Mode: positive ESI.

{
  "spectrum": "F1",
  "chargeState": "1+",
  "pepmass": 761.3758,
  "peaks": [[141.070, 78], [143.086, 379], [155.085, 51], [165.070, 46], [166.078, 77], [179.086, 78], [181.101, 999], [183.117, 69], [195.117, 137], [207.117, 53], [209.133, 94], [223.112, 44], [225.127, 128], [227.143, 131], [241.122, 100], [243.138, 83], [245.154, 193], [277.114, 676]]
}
Small ions: 155.085 C12H11+, 143.086 C11H11+, 141.070 C11H9+. Formula: undetermined. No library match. Observed at 4.2 min.

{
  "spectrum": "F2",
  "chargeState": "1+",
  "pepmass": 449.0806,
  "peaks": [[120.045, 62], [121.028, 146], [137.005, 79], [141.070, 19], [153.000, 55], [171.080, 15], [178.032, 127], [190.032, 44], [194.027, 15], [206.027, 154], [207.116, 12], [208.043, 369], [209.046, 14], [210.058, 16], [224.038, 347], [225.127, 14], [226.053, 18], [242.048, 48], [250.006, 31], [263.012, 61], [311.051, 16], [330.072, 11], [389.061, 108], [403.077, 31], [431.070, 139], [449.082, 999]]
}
Tentative composition C20H21N2O6S2+. Another ion of the same compound would help confirm this. Observed at 4.3 min.
Peaks: 120.045: C7H6NO+; 121.028: C7H5O2+; 137.005: C7H5OS+; 141.070: C11H9+; 153.000: C7H5O2S+; 171.080: C12H11O+; 178.032: C9H8NOS+; 190.032: C10H8NOS+; 194.027: C9H8NO2S+; 206.027: C10H8NO2S+; 208.043: C10H10NO2S+; 210.058: C10H12NO2S+; 224.038: C10H10NO3S+; 226.053: C10H12NO3S+; 242.048: C10H12NO4S+; 263.012: C11H7N2O4S+; 311.051: C13H15N2O3S2+; 389.061: C18H17N2O4S2+ (C2H4O2 lost); 403.077: C19H19N2O4S2+ (CH2O2 lost); 449.082: precursor

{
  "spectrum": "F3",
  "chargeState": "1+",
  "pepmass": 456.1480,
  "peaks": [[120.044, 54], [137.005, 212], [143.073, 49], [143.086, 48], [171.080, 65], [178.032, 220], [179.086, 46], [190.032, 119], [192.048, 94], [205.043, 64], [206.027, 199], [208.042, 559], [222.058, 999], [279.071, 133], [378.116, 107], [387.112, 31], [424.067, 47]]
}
Ranked ion formulas (unconfirmed): C24H26NO6S+ (93% of fragment height). The first would be C24H25NO6S as [M+H]+. Assuming C24H26NO6S+: assigned ions: 378.116 C22H20NO3S+, 222.058 C11H12NO2S+, 208.042 C10H10NO2S+, 206.027 C10H8NO2S+, 192.048 C10H10NOS+, 190.032 C10H8NOS+, 179.086 C14H11+, 178.032 C9H8NOS+, 171.080 C12H11O+, 143.086 C11H11+, 137.005 C7H5OS+, 120.044 C7H6NO+. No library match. Observed at 4.3 min.

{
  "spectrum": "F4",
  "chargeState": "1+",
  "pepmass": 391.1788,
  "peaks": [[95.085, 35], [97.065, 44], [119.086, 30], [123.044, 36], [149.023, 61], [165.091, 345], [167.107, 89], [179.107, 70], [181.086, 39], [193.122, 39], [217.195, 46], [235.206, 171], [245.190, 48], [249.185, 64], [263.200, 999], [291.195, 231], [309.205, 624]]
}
Ranked ion formulas (unconfirmed): C18H31O7S+ (97% of fragment height). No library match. Observed at 4.4 min.

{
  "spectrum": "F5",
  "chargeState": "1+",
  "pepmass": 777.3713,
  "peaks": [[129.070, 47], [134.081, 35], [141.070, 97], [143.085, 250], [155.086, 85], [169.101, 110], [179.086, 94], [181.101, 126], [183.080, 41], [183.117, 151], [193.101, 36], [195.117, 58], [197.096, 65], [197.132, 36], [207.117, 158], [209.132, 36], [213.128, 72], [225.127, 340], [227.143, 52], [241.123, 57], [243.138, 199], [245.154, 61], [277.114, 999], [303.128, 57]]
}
Small ions: 169.101 C13H13+, 155.086 C12H11+, 143.085 C11H11+, 141.070 C11H9+. Formula: undetermined. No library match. Observed at 4.3 min.

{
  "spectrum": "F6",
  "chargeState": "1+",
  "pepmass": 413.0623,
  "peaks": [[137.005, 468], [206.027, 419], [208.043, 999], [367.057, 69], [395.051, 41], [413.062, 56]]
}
Likely iron adduct ion: FeC12H23NO11+. Observed at 4.3 min.

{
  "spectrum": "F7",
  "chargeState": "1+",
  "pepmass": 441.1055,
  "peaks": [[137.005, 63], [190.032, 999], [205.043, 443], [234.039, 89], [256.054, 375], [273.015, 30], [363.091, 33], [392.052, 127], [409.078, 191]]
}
Mass differences fit CH4O to 409.078. Ranked ion formulas (unconfirmed): C21H21N4O3S2+ (98% of fragment height). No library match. Observed at 4.3 min.

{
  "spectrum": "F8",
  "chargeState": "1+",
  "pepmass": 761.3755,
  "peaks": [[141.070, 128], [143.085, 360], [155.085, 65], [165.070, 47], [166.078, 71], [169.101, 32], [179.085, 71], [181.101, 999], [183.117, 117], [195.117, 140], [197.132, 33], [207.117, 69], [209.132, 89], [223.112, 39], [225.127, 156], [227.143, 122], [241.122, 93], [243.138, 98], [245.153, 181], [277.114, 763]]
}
Small ions: 155.085 C12H11+, 143.085 C11H11+, 141.070 C11H9+. Formula: undetermined. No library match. Observed at 4.1 min.

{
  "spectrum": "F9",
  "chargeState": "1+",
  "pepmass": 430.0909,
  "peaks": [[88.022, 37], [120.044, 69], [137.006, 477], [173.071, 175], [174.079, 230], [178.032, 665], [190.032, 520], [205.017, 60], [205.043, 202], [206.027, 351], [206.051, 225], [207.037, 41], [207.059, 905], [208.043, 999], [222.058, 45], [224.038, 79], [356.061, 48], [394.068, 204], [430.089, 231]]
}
Tentative composition C20H20N3O4S2+. Observed at 4.2 min.
Peaks: 120.044: C7H6NO+; 137.006: C7H5OS+; 173.071: C10H9N2O+; 174.079: C10H10N2O+•; 178.032: C9H8NOS+; 190.032: C10H8NOS+; 205.043: C10H9N2OS+; 206.027: C10H8NO2S+; 206.051: C10H10N2OS+•; 207.059: C10H11N2OS+; 208.043: C10H10NO2S+; 222.058: C11H12NO2S+; 224.038: C10H10NO3S+; 394.068: C20H16N3O2S2+ (2 H2O lost); 430.089: precursor

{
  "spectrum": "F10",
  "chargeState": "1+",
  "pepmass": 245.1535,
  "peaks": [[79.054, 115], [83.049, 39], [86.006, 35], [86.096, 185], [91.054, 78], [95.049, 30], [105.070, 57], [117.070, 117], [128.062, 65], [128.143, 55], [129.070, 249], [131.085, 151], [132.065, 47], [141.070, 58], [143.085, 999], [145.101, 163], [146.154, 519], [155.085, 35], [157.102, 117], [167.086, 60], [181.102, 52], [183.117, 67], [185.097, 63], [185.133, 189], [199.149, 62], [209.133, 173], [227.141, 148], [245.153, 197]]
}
Mass differences fit 2 H2O to 209.133, C2H4O2 to 185.133. Small ions: 157.102 C12H13+, 145.101 C11H13+, 143.085 C11H11+, 141.070 C11H9+, 131.085 C10H11+, 129.070 C10H9+, 128.143 C8H18N+, 117.070 C9H9+, 105.070 C8H9+, 91.054 C7H7+, 86.096 C5H12N+, 79.054 C6H7+. Formula: undetermined. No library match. Observed at 3.8 min.

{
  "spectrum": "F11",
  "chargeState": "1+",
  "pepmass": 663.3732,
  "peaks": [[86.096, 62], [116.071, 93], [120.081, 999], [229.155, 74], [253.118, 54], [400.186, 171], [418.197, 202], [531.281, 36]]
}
C32H51N6O9+; most likely C32H47N5O9 as [M+NH4]+. No structure assigned. Another ion of the same compound would help confirm this. Observed at 4.0 min.
Peaks: 86.096: C5H12N+; 116.071: C5H10NO2+; 120.081: C8H10N+; 229.155: C11H21N2O3+; 253.118: C12H17N2O4+; 400.186: C21H26N3O5+; 418.197: C21H28N3O6+

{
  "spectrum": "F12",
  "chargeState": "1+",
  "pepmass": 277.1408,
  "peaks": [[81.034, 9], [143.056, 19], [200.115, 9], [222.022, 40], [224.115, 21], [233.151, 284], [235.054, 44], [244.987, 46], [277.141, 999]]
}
Tentative composition C14H22NaO4+. Observed at 4.1 min.
Peaks: 233.151: C13H22NaO2+ (CO2 lost); 277.141: precursor
Candidates for C14H22O4 [M+Na]+, with the chance of each: 0.17 Tricholactone, COC1=CC(=O)OC(C(C)CC(C)CC(C)=O)C1; 0.83 not listed

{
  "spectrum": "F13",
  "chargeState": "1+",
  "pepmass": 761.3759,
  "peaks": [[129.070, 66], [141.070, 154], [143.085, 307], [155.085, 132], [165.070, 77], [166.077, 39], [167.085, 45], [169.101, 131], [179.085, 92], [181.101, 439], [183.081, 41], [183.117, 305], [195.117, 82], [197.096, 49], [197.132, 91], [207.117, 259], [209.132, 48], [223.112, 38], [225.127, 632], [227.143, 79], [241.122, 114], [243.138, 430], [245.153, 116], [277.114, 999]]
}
Small ions: 169.101 C13H13+, 155.085 C12H11+, 143.085 C11H11+, 141.070 C11H9+, 129.070 C10H9+. Formula: undetermined. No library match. Observed at 4.3 min.

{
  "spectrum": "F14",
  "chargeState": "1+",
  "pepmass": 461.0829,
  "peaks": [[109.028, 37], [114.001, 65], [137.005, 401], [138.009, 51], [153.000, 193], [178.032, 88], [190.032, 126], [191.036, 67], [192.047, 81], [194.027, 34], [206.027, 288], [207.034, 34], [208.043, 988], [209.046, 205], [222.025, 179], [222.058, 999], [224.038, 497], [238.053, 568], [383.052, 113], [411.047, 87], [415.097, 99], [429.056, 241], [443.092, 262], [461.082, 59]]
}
Mass differences fit CH4O to 429.056. Ranked ion formulas (unconfirmed): C21H21N2O6S2+ (95% of fragment height). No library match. Observed at 4.3 min.

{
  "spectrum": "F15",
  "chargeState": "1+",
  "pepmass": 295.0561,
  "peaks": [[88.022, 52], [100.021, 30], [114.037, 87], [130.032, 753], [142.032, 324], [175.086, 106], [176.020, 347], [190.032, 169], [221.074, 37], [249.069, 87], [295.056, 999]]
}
C13H15N2O2S2+; most likely C13H14N2O2S2 as [M+H]+. No structure assigned. Observed at 4.1 min.
Peaks: 88.022: C3H6NS+; 100.021: C4H6NS+; 114.037: C5H8NS+; 130.032: C5H8NOS+; 142.032: C6H8NOS+; 175.086: C10H11N2O+; 176.020: C6H10NOS2+; 190.032: C10H8NOS+; 221.074: C11H13N2OS+ (C2H2OS lost); 249.069: C12H13N2O2S+ (CH2S lost); 295.056: precursor
Candidates for C13H14N2O2S2 [M+H]+, with the chance of each: 0.19 CN1C(=O)CSC1C1CSC(c2ccccc2O)=N1 (in silico); 0.81 not listed

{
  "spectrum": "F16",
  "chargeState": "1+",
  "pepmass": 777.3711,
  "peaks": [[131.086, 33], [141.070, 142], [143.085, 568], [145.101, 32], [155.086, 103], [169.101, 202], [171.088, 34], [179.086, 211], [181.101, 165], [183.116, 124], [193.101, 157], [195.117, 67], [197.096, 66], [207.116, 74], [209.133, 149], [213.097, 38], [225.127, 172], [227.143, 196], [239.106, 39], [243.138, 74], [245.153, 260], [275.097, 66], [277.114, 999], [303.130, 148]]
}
Small ions: 169.101 C13H13+, 155.086 C12H11+, 143.085 C11H11+, 141.070 C11H9+. Formula: undetermined. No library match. Observed at 4.1 min.

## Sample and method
Organism: Pseudomonas
Mass spectrometer: Q Exactive
Fraction: 3
Title: Fractions Pseudomonas
Keywords: Bioactivity guided fractionation
Repository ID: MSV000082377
